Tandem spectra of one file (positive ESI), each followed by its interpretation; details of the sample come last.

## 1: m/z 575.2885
70.0509|86
120.0713|315
126.0493|149
195.1076|72 "C5H15N4O4+"
213.0823|66 "C4H13N4O6+"
216.0967|125 "C8H14N3O4+"
217.1301|999 "C8H17N4O3+"
218.1362|161
226.1188|298 "C10H16N3O3+"
234.1053|165 "C15H12N3+"
235.1066|103 "C12H15N2O3+"
244.1273|395
245.1290|344 "C14H17N2O2+"
257.1710|78 "C10H21N6O2+"
302.1190|72 "C20H16NO2+"
314.1425|79
331.1636|374
332.1646|113
342.1701|101 "C20H24NO4+"
428.2126|745
429.2093|104
470.2420|89 "C24H32N5O5+"
ID: [M+H]+ of C27H38N6O8; a weak lead is NC(=O)CCC(NC(=O)C1CCCN1C(=O)C1CCCN1C(=O)C(N)Cc1ccccc1)C(=O)NC(CO)C(=O)O or something close to it. This scan alone may not settle the call. RT = 117 s.
Possible structures for C27H38N6O8 [M+H]+ (probability): 0.63 NC(=O)CCC(NC(=O)C1CCCN1C(=O)C1CCCN1C(=O)C(N)Cc1ccccc1)C(=O)NC(CO)C(=O)O; 0.37 something else

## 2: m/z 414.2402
70.0493|150
72.0676|41
84.0594|50
86.0830|140
116.0637|184
128.0610|24
130.0434|53
131.0475|40
143.1124|164
144.0621|26
147.0704|588
148.0739|59
155.0770|48
171.1427|60
179.1137|24
199.1104|61
213.1229|752 "C10H17N2O3+"
214.1267|202
227.1006|144
244.1279|999
245.1323|114
251.0664|25
ID: Best ion formula, uncertain: C18H32N5O6+. This scan alone may not settle the call. RT = 118 s

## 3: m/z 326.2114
70.0483|213
71.0395|43
83.0507|41 "C5H7O+"
84.0706|45
86.0821|187
116.0625|359
146.0244|43
166.9737|42
171.1176|46 "C13H15+"
183.1429|163
190.0287|65
192.0239|40
209.0996|67
211.1362|51
213.1231|999 "C10H17N2O3+"
214.1240|237
220.0608|43
223.0970|40 "C12H15O4+"
229.1521|81 "C11H21N2O3+ (C5H7NO lost)"
230.1497|73 "C10H20N3O3+ (C6H8O lost)"
276.1877|38
300.2158|43
ID: Best ion formula, uncertain: C16H28N3O4+. This scan alone may not settle the call. RT = 118 s.
Possible structures for C16H27N3O4 [M+H]+ (probability): 0.22 Ile-Pro-Pro, CCC(C)C(N)C(=O)N1CCCC1C(=O)N1CCCC1C(=O)O; 0.20 Leu-Pro-Pro, CC(C)CC(N)C(=O)N1CCCC1C(=O)N1CCCC1C(=O)O; 0.03 Pro-Ile-Pro, CCC(C)C(NC(=O)C1CCCN1)C(=O)N1CCCC1C(=O)O; 0.55 something else

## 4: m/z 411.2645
72.0642|37
86.0851|20
110.0613|23
116.0613|74
130.0457|23
147.0760|33
169.1290|28
171.1475|41 "C9H19N2O+"
187.1036|21
197.1276|25
199.1435|38
213.1226|999 "C10H17N2O3+"
214.1282|108
229.1548|26
244.1292|113 "C10H18N3O4+"
ID: [M+H]+ of C20H34N4O5; a weak lead is CC(C)C(N)C(=O)NC(C(=O)N1CCCC1C(=O)N1CCCC1C(=O)O)C(C)C or something close to it. Likely class: Polypeptides. This scan alone may not settle the call. RT = 119 s.
Possible structures for C20H34N4O5 [M+H]+ (probability): 0.61 CC(C)C(N)C(=O)NC(C(=O)N1CCCC1C(=O)N1CCCC1C(=O)O)C(C)C; 0.39 something else

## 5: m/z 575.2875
70.0513|94
116.0635|85
120.0744|220
121.0762|113 "C7H9N2+"
126.0491|80
130.8752|76
157.0497|80
198.1250|200
216.0963|111
217.1294|782 "C8H17N4O3+"
218.1319|165
226.1154|140 "C5H16N5O5+"
227.1100|85
233.1263|101
245.1267|361
313.1723|87
328.1031|76
331.1631|395
332.1622|120
428.2152|999
429.2109|99
575.2841|170 "precursor"
ID: [M+H]+ of C27H38N6O8; a weak lead is NC(=O)CCC(NC(=O)C1CCCN1C(=O)C1CCCN1C(=O)C(N)Cc1ccccc1)C(=O)NC(CO)C(=O)O or something close to it. Likely class: Polypeptides. This scan alone may not settle the call. RT = 119 s.
Possible structures for C27H38N6O8 [M+H]+ (probability): 0.68 NC(=O)CCC(NC(=O)C1CCCN1C(=O)C1CCCN1C(=O)C(N)Cc1ccccc1)C(=O)NC(CO)C(=O)O; 0.32 something else

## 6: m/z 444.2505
70.0508|34
72.0696|51
86.0800|60
101.0611|53 "C5H9O2+"
130.0418|57
147.0715|372
169.1249|36
173.1241|403
185.1612|35
203.0968|28
213.1048|26
215.1408|36
226.1158|27
227.1010|102
230.1104|90
231.0938|138
232.0945|34
244.1284|999 "C10H18N3O4+"
245.1294|210
246.1330|49
251.1407|28
263.1050|44
ID: Best ion formula, uncertain: C19H34N5O7+. This scan alone may not settle the call. RT = 119 s

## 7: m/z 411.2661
70.0478|70
72.0654|29
116.0628|127
171.1451|122
199.1448|20
213.1229|999 "C10H17N2O3+"
214.1238|85
215.1249|28
ID: Likely CC(C)C(N)C(=O)NC(C(=O)N1CCCC1C(=O)N1CCCC1C(=O)O)C(C)C or a close isomer (C20H34N4O5, [M+H]+). RT = 120 s.
Possible structures for C20H34N4O5 [M+H]+ (probability): 0.76 CC(C)C(N)C(=O)NC(C(=O)N1CCCC1C(=O)N1CCCC1C(=O)O)C(C)C; 0.24 something else

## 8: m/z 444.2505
70.0495|213
102.0439|80
112.0670|75
128.1042|85
147.0700|268
173.1221|302
199.1193|75 "C8H15N4O2+"
201.1247|235 "C9H17N2O3+"
213.1219|123
215.1371|144
227.0979|117 "C5H15N4O6+"
227.1808|89
229.1220|121 "C15H17O2+"
230.1131|167 "C9H16N3O4+"
231.1010|245 "C14H15O3+"
244.1309|999
245.1240|270 "C9H17N4O4+"
282.1515|105
333.0514|181
342.1802|98 "C14H24N5O5+"
345.1642|85 "C15H25N2O7+ (C4H9N3 lost)"
382.1899|78
ID: Likely formula C19H33N5O7 ([M+H]+, ion C19H34N5O7+). This scan alone may not settle the call. RT = 121 s

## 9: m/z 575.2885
116.0596|90
120.0694|166
195.1100|200
198.1187|134
213.0901|121
216.0954|190
217.1312|922
226.1182|279 "C10H16N3O3+"
234.1082|249 "C8H16N3O5+"
244.1334|121 "C15H18NO2+"
245.1317|196 "C19H17+"
261.1268|87 "C19H17O+"
286.1484|87
297.1972|85 "C19H25N2O+"
312.1537|90
313.1560|89
314.1424|177
331.1608|598
332.1667|253
428.2139|999
429.2214|268
442.2459|98
ID: [M+H]+ of C27H38N6O8; a weak lead is NC(=O)CCC(NC(=O)C1CCCN1C(=O)C1CCCN1C(=O)C(N)Cc1ccccc1)C(=O)NC(CO)C(=O)O or something close to it. Likely class: Polypeptides. This scan alone may not settle the call. RT = 121 s.
Possible structures for C27H38N6O8 [M+H]+ (probability): 0.67 NC(=O)CCC(NC(=O)C1CCCN1C(=O)C1CCCN1C(=O)C(N)Cc1ccccc1)C(=O)NC(CO)C(=O)O; 0.33 something else

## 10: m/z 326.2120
70.0480|79
72.0643|21
86.0828|93
116.0615|131
183.1435|64
185.1583|49
190.0282|40
211.1404|25
213.1223|999 "C10H17N2O3+"
214.1245|208
215.1318|31
229.1530|49 "C11H21N2O3+ (C5H7NO lost)"
ID: Likely formula C16H27N3O4 ([M+H]+, ion C16H28N3O4+). This scan alone may not settle the call. RT = 125 s.
Possible structures for C16H27N3O4 [M+H]+ (probability): 0.25 Ile-Pro-Pro, CCC(C)C(N)C(=O)N1CCCC1C(=O)N1CCCC1C(=O)O; 0.24 Leu-Pro-Pro, CC(C)CC(N)C(=O)N1CCCC1C(=O)N1CCCC1C(=O)O; 0.51 something else

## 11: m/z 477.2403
74.0424|100
113.0615|89 "C6H9O2+"
150.0489|98
151.0581|302 "C9H11S+"
157.0928|229
166.0610|100 "C7H8N3O2+"
167.0766|61
168.0625|168 "C3H10N3O5+"
214.0537|176 "C9H12NO3S+"
215.1376|94 "C10H19N2O3+"
217.0952|75
229.1515|999
230.1547|73
231.0746|75
237.1133|123
249.0877|182
279.1358|64
280.8153|69
303.1613|72
312.1950|104
378.1304|122 "C14H24N3O7S+ (C6H13N lost)"
379.1191|78
ID: Likely formula C20H36N4O7S ([M+H]+, ion C20H37N4O7S+). This scan alone may not settle the call. RT = 125 s.
Possible structures for C20H36N4O7S [M+H]+ (probability): 0.07 CCC(C)C(NC(=O)C1CCCN1C(=O)C(CCS(C)=O)NC(=O)C(N)C(C)O)C(=O)O (in silico); 0.03 CC(C)CC(NC(=O)C1CCCN1C(=O)C(CCS(C)=O)NC(=O)C(N)C(C)O)C(=O)O (in silico); 0.90 something else

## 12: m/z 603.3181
70.0445|36
130.0406|37
136.0654|55
147.0701|254
169.1327|150 "C9H17N2O+"
197.1251|232 "C5H17N4O4+"
198.1283|54
226.1249|60 "C15H16NO+"
227.1011|115
233.1273|71 "C13H17N2O2+"
234.1400|30
244.1287|999 "C10H18N3O4+"
245.1303|113
246.1306|40
261.1236|112 "C14H17N2O3+"
341.1858|31
342.1792|43
360.1929|60
378.2060|42
390.1599|44 "C14H24N5O8+"
407.1903|120
504.2471|88 "C24H34N5O7+ (C5H9NO lost)"
ID: Likely CC(C)C(N)C(=O)N1CCCC1C(=O)NC(Cc1ccc(O)cc1)C(=O)N1CCCC1C(=O)NC(CCC(N)=O)C(=O)O or a close isomer (C29H42N6O8, [M+H]+). RT = 125 s.
Possible structures for C29H42N6O8 [M+H]+ (probability): 0.74 CC(C)C(N)C(=O)N1CCCC1C(=O)NC(Cc1ccc(O)cc1)C(=O)N1CCCC1C(=O)NC(CCC(N)=O)C(=O)O; 0.26 something else

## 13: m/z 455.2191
70.0437|57
84.0298|79
103.0577|33
152.0636|30
167.0761|80
169.1328|72 "C9H17N2O+"
181.0939|39
195.0706|68 "C4H11N4O5+"
197.1279|55 "C10H17N2O2+"
209.1228|31
211.1405|52 "C6H19N4O4+"
213.0840|119 "C4H13N4O6+"
215.1384|999 "C10H19N2O3+"
216.1449|96
225.1220|42 "C11H17N2O3+"
226.1459|32
241.0789|87 "C5H13N4O7+"
245.1150|104
246.1123|33
255.0925|34
273.1458|31
391.2153|38
ID: Likely formula C20H30N4O8 ([M+H]+, ion C20H31N4O8+). This scan alone may not settle the call. RT = 125 s.
Possible structures for C20H30N4O8 [M+H]+ (probability): 0.16 CC(C)C(NC(=O)C1CCCN1C(=O)C(CCC(=O)O)NC(=O)C1CCC(=O)N1)C(=O)O (in silico); 0.84 something else

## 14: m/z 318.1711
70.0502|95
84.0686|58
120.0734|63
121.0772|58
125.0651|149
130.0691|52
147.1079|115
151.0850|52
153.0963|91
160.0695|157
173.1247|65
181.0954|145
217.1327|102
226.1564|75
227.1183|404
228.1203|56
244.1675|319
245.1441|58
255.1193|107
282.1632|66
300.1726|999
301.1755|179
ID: Best ion formula, uncertain: C18H24NO4+. This scan alone may not settle the call. Much of the strong signal is not assigned to this ion. RT = 127 s

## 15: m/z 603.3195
70.0498|26
136.0700|65
147.0710|107
169.1285|108
170.1335|24
197.1263|208
198.1290|40
227.1021|44
233.1285|64 "C13H17N2O2+"
244.1301|999 "C10H18N3O4+"
245.1324|130
261.1216|53
360.1950|75
361.1956|26
407.1957|97
457.2480|24
504.2488|45 "C24H34N5O7+ (C5H9NO lost)"
505.2451|23
603.3228|60
ID: Likely CC(C)C(N)C(=O)N1CCCC1C(=O)NC(Cc1ccc(O)cc1)C(=O)N1CCCC1C(=O)NC(CCC(N)=O)C(=O)O or a close isomer (C29H42N6O8, [M+H]+). RT = 127 s.
Possible structures for C29H42N6O8 [M+H]+ (probability): 0.77 CC(C)C(N)C(=O)N1CCCC1C(=O)NC(Cc1ccc(O)cc1)C(=O)N1CCCC1C(=O)NC(CCC(N)=O)C(=O)O; 0.23 something else

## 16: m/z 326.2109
70.0491|204
86.0799|129
116.0589|320
146.0184|103 "C3H4N3O4+"
172.0399|109 "C10H6NO2+"
180.1086|174
181.0927|141
183.0687|107
183.1479|440 "C10H19N2O+"
184.1503|178
185.1565|116
190.0264|167
208.1100|227
209.0964|261
213.1221|999 "C10H17N2O3+"
214.1277|139
215.1385|141 "C10H19N2O3+"
226.1193|156 "C10H16N3O3+"
229.1530|515 "C11H21N2O3+ (C5H7NO lost)"
276.1752|221
321.1899|124
322.1816|184
ID: Best ion formula, uncertain: C16H28N3O4+. This scan alone may not settle the call. RT = 127 s.
Possible structures for C16H27N3O4 [M+H]+ (probability): 0.20 Ile-Pro-Pro, CCC(C)C(N)C(=O)N1CCCC1C(=O)N1CCCC1C(=O)O; 0.12 Leu-Pro-Pro, CC(C)CC(N)C(=O)N1CCCC1C(=O)N1CCCC1C(=O)O; 0.68 something else

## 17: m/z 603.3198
70.0493|37
136.0697|65
147.0715|172
169.1297|149
197.1264|204
227.1006|52
233.1279|77 "C13H17N2O2+"
244.1305|999
245.1317|135
261.1240|71 "C14H17N2O3+"
342.1843|25
360.1940|67
407.1958|89
457.2457|24
504.2471|62 "C24H34N5O7+ (C5H9NO lost)"
603.3156|48 "precursor"
ID: Likely CC(C)C(N)C(=O)N1CCCC1C(=O)NC(Cc1ccc(O)cc1)C(=O)N1CCCC1C(=O)NC(CCC(N)=O)C(=O)O or a close isomer (C29H42N6O8, [M+H]+). RT = 129 s.
Possible structures for C29H42N6O8 [M+H]+ (probability): 0.78 CC(C)C(N)C(=O)N1CCCC1C(=O)NC(Cc1ccc(O)cc1)C(=O)N1CCCC1C(=O)NC(CCC(N)=O)C(=O)O; 0.22 something else

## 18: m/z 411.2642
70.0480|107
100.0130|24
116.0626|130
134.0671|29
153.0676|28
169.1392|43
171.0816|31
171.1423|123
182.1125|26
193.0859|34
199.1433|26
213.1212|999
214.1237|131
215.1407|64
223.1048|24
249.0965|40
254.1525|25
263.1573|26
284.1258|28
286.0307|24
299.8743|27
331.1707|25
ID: Best ion formula, uncertain: C20H35N4O5+. This scan alone may not settle the call. RT = 129 s.
Possible structures for C20H34N4O5 [M+H]+ (probability): 0.31 CC(C)C(N)C(=O)NC(C(=O)N1CCCC1C(=O)N1CCCC1C(=O)O)C(C)C; 0.69 something else

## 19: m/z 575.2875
70.0472|170
120.0728|197
155.0932|151 "C6H11N4O+"
185.0923|141 "C8H13N2O3+"
195.1092|157 "C5H15N4O4+"
198.1270|186 "C14H16N+"
211.1422|149
217.1340|834 "C13H17N2O+"
218.1398|258
226.1175|497 "C10H16N3O3+"
229.1593|266 "C16H21O+"
234.1129|165 "C13H16NO3+"
235.1159|141
244.1306|595
245.1255|781
246.1304|236
313.1565|167
331.1641|518
332.1540|149 "C12H22N5O6+"
342.1845|191
428.2155|999
429.2158|239
ID: [M+H]+ of C27H38N6O8; a weak lead is NC(=O)CCC(NC(=O)C1CCCN1C(=O)C1CCCN1C(=O)C(N)Cc1ccccc1)C(=O)NC(CO)C(=O)O or something close to it. This scan alone may not settle the call. RT = 130 s.
Possible structures for C27H38N6O8 [M+H]+ (probability): 0.66 NC(=O)CCC(NC(=O)C1CCCN1C(=O)C1CCCN1C(=O)C(N)Cc1ccccc1)C(=O)NC(CO)C(=O)O; 0.34 something else

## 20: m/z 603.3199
70.0473|34
136.0681|77
147.0726|115
169.1294|75
170.1338|35
197.1251|168 "C5H17N4O4+"
226.1192|32
227.1011|78
233.1285|70 "C13H17N2O2+"
234.1308|24
244.1292|999 "C10H18N3O4+"
245.1304|58
261.1247|58
262.1226|25
314.1734|51
326.1747|48
360.1932|62
407.1937|40
441.2370|25
489.2421|29
504.2496|42 "C24H34N5O7+ (C5H9NO lost)"
603.3152|49 "precursor"
ID: [M+H]+ of C29H42N6O8; a weak lead is CC(C)C(N)C(=O)N1CCCC1C(=O)NC(Cc1ccc(O)cc1)C(=O)N1CCCC1C(=O)NC(CCC(N)=O)C(=O)O or something close to it. This scan alone may not settle the call. RT = 131 s.
Possible structures for C29H42N6O8 [M+H]+ (probability): 0.54 CC(C)C(N)C(=O)N1CCCC1C(=O)NC(Cc1ccc(O)cc1)C(=O)N1CCCC1C(=O)NC(CCC(N)=O)C(=O)O; 0.46 something else

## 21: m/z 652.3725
198.1249|47 "C9H16N3O2+"
208.1046|104 "C5H14N5O4+"
209.0956|88 "C15H13O+"
211.1406|66 "C6H19N4O4+"
213.1230|55 "C10H17N2O3+"
217.1161|355
218.1224|52
226.1154|87 "C5H16N5O5+"
276.1686|93
296.1605|88
314.1735|999
315.1748|193
321.1906|94
322.1797|146
323.1785|47
339.2013|332
340.2079|45
391.2371|48
419.2225|48
420.2396|56
436.2670|50
634.3563|188 "C30H48N7O8+ (H2O lost)"
ID: Likely formula C30H49N7O9 ([M+H]+, ion C30H50N7O9+). RT = 131 s.
Possible structures for C30H49N7O9 [M+H]+ (probability): 0.13 CC(C)CC(NC(=O)C1CCCN1C(=O)C(N)CCC(N)=O)C(=O)N1CCCC1C(=O)N1CCCC1C(=O)NC(C(=O)O)C(C)O (in silico); 0.87 something else

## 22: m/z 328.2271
70.0500|156
86.0825|87
107.0499|24
146.0147|24
169.1269|84
172.0399|28
181.0927|65
183.1443|201
184.1439|24
185.1616|60
208.1105|93
209.1087|38
211.1349|45
213.1216|204 "C10H17N2O3+"
215.1365|274 "C10H19N2O3+"
216.1358|36
223.1684|26
229.1554|999 "C11H21N2O3+ (C5H9NO lost)"
230.1559|162
276.1724|32
296.1659|28
322.1706|30
ID: Best ion formula, uncertain: C16H30N3O4+. This scan alone may not settle the call. RT = 131 s.
Possible structures for C16H29N3O4 [M+H]+ (probability): 0.10 CCC(C)C(NC(=O)C1CCCN1C(=O)C(N)C(C)C)C(=O)O; 0.10 Diprotin B, CC(C)CC(NC(=O)C1CCCN1C(=O)C(N)C(C)C)C(=O)O; 0.08 Ile-Pro-Val, CCC(C)C(N)C(=O)N1CCCC1C(=O)NC(C(=O)O)C(C)C; 0.72 something else

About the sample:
Species: Pseudomonas aeruginosa
Instrument: microTOF LC
Strain: PA14
Extract: ethyl acetate/methanol
Genotype: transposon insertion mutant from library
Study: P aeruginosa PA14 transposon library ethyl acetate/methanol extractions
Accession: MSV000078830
